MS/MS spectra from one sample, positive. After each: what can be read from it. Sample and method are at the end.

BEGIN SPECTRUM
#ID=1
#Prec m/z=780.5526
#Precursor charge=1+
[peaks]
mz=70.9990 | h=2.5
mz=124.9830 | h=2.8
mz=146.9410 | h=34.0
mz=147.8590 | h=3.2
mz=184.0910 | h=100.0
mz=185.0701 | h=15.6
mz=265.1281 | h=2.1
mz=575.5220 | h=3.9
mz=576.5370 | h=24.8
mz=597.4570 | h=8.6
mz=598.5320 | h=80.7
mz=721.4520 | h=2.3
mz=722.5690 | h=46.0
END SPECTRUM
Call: Best ion formula, uncertain: C44H79NO8P+. This scan alone may not settle the call. RT = 33.2 min

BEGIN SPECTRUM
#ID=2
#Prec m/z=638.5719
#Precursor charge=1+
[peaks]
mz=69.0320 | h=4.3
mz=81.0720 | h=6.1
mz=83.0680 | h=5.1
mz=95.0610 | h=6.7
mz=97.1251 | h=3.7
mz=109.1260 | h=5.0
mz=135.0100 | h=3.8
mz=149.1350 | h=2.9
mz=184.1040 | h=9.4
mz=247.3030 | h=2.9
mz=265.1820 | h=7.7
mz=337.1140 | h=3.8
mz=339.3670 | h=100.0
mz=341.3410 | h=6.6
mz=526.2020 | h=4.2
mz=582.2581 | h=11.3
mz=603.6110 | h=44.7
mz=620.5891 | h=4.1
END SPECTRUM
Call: Best ion formula, uncertain: C39H76NO5+. Some main peaks are unassigned, so the spectrum may be mixed. RT = 33.2 min

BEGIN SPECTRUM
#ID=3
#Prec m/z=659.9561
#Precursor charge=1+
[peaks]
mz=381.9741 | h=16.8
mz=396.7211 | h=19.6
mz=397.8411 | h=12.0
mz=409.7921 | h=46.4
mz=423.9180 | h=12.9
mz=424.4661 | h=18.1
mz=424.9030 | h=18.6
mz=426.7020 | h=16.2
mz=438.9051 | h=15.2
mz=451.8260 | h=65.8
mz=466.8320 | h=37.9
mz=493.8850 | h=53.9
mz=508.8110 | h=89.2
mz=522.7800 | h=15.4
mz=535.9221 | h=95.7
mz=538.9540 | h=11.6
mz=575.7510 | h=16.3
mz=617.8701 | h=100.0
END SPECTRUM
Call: Likely inorganic or metal-containing ion. Confidence 0.65. RT = 33.2 min

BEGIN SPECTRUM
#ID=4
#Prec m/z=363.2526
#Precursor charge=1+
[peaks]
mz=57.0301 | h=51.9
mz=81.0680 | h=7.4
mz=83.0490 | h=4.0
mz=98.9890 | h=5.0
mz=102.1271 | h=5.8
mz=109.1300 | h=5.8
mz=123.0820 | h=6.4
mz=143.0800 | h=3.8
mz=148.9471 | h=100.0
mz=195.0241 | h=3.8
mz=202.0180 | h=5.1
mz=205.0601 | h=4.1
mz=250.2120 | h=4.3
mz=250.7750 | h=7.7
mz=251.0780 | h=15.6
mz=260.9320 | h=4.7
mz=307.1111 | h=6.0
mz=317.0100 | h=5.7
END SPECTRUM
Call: Best ion formula, uncertain: C22H35O4+. Some main peaks are unassigned, so the spectrum may be mixed. RT = 33.2 min

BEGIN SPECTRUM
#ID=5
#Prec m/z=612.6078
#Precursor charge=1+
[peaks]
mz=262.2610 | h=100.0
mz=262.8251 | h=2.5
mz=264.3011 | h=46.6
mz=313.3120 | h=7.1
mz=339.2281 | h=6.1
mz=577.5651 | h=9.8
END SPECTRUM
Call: Best ion formula, uncertain: C42H78NO+. This ion alone may not settle the call. Some main peaks are unassigned, so the spectrum may be mixed. RT = 33.2 min

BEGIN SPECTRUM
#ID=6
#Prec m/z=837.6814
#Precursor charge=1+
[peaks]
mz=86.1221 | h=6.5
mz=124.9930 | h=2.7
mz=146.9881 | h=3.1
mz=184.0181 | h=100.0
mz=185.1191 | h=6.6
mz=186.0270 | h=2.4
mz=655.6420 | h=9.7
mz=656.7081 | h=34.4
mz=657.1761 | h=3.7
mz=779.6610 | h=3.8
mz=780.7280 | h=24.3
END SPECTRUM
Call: The ion is C47H95N2NaO6P+. This scan alone may not settle the call. RT = 33.2 min

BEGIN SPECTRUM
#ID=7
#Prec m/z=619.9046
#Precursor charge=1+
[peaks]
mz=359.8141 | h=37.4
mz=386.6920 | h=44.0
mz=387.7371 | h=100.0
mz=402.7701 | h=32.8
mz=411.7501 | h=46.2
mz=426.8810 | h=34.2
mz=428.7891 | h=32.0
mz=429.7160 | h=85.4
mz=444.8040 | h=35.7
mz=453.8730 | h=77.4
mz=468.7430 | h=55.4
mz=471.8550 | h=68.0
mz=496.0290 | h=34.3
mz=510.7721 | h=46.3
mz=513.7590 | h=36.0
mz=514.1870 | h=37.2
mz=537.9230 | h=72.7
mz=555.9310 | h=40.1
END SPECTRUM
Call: Likely inorganic or metal-containing ion. Confidence 0.65. RT = 33.2 min

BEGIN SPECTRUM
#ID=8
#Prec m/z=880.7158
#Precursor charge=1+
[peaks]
mz=184.0591 | h=100.0 | annotation=C8H10NO4+
mz=185.0701 | h=19.7
mz=186.0120 | h=4.9
mz=306.0180 | h=10.3
END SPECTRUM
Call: A weak lead: PC 44:2, C52H100NO8P, [M+H-H2O]+. Confidence 0.55. RT = 33.2 min

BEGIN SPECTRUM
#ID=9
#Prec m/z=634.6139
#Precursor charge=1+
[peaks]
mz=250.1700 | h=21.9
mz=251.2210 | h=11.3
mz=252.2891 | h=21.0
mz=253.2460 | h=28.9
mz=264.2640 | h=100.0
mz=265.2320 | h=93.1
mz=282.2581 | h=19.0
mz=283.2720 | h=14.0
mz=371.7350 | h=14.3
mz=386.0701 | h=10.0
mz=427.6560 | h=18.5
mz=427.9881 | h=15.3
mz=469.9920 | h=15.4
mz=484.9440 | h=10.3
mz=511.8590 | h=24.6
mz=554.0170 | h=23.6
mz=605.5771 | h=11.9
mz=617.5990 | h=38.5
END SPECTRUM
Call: Best ion formula, uncertain: C41H80NO3+. Some main peaks are unassigned, so the spectrum may be mixed. RT = 33.2 min

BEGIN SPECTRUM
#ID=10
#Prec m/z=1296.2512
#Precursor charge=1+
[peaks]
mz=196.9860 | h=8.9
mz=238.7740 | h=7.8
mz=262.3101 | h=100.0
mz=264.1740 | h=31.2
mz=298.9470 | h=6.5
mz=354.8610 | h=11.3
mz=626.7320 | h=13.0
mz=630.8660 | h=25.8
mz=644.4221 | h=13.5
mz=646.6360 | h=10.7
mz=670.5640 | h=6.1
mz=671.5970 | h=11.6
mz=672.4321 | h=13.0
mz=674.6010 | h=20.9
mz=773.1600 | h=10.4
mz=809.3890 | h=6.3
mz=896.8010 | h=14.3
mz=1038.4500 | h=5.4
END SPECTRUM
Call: Best ion formula, uncertain: C84H163N2O6+. This ion alone may not settle the call. Some main peaks are unassigned, so the spectrum may be mixed. RT = 33.3 min

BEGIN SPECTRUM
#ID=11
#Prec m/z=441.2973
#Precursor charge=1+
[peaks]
mz=57.0040 | h=5.5
mz=68.9710 | h=4.9
mz=81.0760 | h=3.8
mz=95.0660 | h=6.7
mz=99.0441 | h=100.0 | annotation=C5H7O2+
mz=109.0890 | h=5.1
mz=121.1011 | h=5.1 | annotation=C9H13+
mz=134.9681 | h=3.8
mz=159.0170 | h=14.8
mz=181.1890 | h=6.2
mz=315.1310 | h=3.9
mz=328.0860 | h=4.3
mz=329.1130 | h=3.9
mz=341.2480 | h=4.5
mz=352.0440 | h=31.0
mz=381.3320 | h=12.5
mz=385.1550 | h=8.0
mz=423.3330 | h=7.1
END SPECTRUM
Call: [M+Na]+ of C26H42O4; best candidate, uncertain: Maxacalcitol, C=C1C(=CC=C2CCCC3(C)C2CCC3C(C)OCCC(C)(C)O)CC(O)CC1O. Confidence 0.62. RT = 33.3 min.
Possible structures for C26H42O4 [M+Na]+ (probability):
- Maxacalcitol, C=C1C(=CC=C2CCCC3(C)C2CCC3C(C)OCCC(C)(C)O)CC(O)CC1O (0.62)
- not listed (0.38)

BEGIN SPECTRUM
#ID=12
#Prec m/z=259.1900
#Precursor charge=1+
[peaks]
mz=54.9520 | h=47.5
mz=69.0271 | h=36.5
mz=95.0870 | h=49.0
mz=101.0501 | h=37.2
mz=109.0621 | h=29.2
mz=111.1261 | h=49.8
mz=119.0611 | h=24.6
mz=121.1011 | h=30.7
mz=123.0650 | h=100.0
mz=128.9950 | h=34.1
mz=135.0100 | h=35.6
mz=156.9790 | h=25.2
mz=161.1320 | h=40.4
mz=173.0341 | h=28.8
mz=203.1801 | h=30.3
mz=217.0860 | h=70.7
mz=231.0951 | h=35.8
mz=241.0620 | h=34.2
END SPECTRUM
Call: No annotation. RT = 33.3 min

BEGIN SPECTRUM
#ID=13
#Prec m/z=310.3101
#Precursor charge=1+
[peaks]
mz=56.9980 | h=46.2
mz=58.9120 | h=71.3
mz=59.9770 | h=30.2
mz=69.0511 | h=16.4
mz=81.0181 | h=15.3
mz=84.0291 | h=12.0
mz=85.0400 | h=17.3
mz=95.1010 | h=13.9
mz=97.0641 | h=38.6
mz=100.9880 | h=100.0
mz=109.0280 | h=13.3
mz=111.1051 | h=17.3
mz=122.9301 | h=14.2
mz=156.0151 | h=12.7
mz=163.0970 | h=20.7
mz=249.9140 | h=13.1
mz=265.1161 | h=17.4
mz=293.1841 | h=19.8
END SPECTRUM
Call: Unassigned. RT = 33.3 min

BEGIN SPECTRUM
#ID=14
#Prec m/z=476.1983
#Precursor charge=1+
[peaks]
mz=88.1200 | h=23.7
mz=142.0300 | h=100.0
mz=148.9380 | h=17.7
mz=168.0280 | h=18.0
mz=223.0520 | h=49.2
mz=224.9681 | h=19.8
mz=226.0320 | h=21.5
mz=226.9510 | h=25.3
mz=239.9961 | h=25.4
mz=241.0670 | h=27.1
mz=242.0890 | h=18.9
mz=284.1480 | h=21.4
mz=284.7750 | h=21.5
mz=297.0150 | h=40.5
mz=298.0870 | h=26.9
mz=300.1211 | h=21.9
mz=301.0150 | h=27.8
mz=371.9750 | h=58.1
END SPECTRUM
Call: Unknown. RT = 33.3 min

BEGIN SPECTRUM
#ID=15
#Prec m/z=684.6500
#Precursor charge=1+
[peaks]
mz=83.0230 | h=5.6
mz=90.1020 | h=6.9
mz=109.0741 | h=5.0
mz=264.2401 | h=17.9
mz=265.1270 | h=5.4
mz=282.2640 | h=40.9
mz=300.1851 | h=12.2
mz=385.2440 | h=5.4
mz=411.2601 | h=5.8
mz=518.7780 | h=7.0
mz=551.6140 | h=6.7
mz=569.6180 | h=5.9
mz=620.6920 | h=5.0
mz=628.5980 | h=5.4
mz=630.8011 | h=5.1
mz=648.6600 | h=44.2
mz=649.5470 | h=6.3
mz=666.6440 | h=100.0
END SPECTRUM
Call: Best ion formula, uncertain: C42H86NO5+. RT = 33.3 min

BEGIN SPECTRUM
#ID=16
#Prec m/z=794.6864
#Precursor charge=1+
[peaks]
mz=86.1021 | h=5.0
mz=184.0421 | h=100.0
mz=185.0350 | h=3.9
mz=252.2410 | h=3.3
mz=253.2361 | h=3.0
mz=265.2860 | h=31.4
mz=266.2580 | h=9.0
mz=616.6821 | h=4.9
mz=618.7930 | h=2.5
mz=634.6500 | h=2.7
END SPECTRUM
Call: Best ion formula, uncertain: C48H92NO7+. This scan alone may not settle the call. Some main peaks are unassigned, so the spectrum may be mixed. RT = 33.3 min

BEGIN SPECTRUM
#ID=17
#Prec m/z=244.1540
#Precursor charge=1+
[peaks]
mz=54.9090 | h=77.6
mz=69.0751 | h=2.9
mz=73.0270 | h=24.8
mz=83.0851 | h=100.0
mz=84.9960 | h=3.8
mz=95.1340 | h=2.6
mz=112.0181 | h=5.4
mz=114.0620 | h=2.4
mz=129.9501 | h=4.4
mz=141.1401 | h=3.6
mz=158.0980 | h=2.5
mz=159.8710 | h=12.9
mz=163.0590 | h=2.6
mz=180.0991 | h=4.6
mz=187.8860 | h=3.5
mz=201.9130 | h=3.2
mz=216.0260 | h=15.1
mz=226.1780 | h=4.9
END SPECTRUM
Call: Best ion formula, uncertain: C12H22NO4+. RT = 33.3 min

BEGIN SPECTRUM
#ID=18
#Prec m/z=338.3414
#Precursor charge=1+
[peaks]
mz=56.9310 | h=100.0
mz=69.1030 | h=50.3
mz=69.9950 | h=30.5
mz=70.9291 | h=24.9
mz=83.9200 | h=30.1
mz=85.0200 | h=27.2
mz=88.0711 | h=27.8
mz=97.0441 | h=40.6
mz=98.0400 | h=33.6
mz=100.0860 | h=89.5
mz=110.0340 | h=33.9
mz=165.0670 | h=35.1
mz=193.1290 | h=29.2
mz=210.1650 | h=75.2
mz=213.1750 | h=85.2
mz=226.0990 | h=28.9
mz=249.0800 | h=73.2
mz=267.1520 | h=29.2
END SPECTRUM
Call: No annotation. RT = 33.3 min

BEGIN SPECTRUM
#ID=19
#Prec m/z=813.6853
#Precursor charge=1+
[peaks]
mz=86.0930 | h=4.3
mz=184.0860 | h=100.0
mz=185.0941 | h=12.3 | annotation=C6H18O4P+
mz=264.3240 | h=21.5
mz=265.2780 | h=21.2
mz=266.2591 | h=6.4
mz=283.3010 | h=2.2
mz=616.6970 | h=3.3
mz=634.6931 | h=5.4
mz=796.7800 | h=4.8
END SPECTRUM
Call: Best ion formula, uncertain: C47H94N2O6P+. This ion alone may not settle the call. Confidence 0.52. RT = 33.3 min

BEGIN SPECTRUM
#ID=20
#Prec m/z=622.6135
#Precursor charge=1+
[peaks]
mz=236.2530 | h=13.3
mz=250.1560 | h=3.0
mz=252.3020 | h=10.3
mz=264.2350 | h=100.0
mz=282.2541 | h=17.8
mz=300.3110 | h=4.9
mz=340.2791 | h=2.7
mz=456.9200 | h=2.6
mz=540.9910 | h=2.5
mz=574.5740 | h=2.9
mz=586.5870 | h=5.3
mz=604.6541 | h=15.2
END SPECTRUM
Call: The ion is C40H80NO3+. This scan alone may not settle the call. Some main peaks are unassigned, so the spectrum may be mixed. RT = 33.3 min

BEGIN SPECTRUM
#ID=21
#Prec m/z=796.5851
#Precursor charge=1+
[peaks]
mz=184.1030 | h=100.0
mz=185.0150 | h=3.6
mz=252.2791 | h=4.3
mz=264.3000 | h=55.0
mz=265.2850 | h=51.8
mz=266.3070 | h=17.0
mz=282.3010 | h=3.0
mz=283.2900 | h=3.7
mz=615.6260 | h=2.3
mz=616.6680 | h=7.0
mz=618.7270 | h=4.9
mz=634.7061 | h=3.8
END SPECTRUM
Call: Best ion formula, uncertain: C45H83NO8P+. Some main peaks are unassigned, so the spectrum may be mixed. RT = 33.3 min

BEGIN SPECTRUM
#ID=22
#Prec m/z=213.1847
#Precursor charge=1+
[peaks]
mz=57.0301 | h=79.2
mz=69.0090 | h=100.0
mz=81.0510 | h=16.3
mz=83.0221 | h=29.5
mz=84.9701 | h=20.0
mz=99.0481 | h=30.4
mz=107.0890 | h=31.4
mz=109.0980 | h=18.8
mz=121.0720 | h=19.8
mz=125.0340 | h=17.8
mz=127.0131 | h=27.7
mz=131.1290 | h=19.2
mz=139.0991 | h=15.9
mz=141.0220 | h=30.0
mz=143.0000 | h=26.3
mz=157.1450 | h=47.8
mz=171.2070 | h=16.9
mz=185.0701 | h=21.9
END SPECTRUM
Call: Unassigned. RT = 33.3 min

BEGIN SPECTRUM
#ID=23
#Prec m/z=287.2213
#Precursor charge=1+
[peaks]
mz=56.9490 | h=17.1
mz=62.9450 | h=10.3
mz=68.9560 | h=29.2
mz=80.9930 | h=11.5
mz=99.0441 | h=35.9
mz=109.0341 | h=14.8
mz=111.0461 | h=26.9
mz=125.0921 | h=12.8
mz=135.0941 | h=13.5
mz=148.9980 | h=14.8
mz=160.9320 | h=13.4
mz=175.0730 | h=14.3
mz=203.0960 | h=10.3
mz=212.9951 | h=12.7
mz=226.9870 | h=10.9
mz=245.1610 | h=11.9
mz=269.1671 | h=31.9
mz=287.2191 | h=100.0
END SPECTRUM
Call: No annotation. RT = 33.3 min

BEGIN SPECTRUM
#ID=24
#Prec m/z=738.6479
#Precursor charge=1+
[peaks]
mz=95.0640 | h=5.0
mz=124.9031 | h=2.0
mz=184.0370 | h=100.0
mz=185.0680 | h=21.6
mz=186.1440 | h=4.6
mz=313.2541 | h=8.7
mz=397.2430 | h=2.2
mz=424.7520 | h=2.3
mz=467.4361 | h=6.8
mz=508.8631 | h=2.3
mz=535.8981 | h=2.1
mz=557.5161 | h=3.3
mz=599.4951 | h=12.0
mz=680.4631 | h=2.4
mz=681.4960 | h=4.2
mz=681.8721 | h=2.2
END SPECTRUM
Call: Candidate ion formulas, none certain: C45H85N3NaO3+, score 0.19. RT = 33.3 min

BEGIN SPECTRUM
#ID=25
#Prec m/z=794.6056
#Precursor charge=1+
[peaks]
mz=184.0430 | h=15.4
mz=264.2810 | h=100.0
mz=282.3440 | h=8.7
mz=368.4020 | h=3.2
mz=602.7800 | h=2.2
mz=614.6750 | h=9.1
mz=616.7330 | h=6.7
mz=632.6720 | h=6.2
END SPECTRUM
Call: A weak lead: PC 38:3, C46H86NO8P, [M+H-H2O]+. Confidence 0.69. RT = 33.3 min

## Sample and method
Species: Homo sapiens
Instrument: Orbitrap Eclipse
Material: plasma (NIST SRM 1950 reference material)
Method: MS/MS in quadrupole linear ion trap
Dataset: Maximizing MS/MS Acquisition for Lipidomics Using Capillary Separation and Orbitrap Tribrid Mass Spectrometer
